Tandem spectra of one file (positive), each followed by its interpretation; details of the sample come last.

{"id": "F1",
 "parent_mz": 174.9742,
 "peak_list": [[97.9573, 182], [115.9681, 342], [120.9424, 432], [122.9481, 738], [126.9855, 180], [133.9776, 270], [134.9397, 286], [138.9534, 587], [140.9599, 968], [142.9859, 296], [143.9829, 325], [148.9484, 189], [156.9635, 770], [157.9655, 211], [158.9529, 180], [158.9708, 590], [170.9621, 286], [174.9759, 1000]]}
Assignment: Likely inorganic or metal-containing ion. (p = 0.80). It comes off at 2.4 min.

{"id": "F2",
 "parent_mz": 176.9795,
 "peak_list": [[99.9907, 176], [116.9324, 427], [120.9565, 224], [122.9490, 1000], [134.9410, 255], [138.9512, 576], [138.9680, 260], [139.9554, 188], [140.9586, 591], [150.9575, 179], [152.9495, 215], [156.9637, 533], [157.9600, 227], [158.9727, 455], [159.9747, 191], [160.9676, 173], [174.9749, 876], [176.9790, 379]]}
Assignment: Likely inorganic or metal-containing ion. (p = 0.65). It comes off at 2.5 min.

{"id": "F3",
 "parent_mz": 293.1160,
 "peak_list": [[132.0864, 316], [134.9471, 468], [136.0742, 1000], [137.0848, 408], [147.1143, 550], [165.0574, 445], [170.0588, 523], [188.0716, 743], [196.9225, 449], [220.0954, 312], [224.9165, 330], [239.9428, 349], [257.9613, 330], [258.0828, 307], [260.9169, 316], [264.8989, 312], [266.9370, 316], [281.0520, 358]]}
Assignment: Tentative composition C14H17N2O5+. Much of the strong signal is not assigned to this ion. It comes off at 2.5 min.

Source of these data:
Organism or sample type: Homo sapiens
MS platform: maXis
Study design: Mucus samples from cystic fibrosis patients (paired lung and sinus), non-CF sinusitis patients and healthy controls were profiled by LC-MS/MS. The design allows comparing sample site (lung vs sinus) within patients.
Preparation in this study: Mucus samples analysed by UPLC-MS/MS on a maXis QTOF instrument.
Material: sinus mucus
Study: CF sinusitis samples
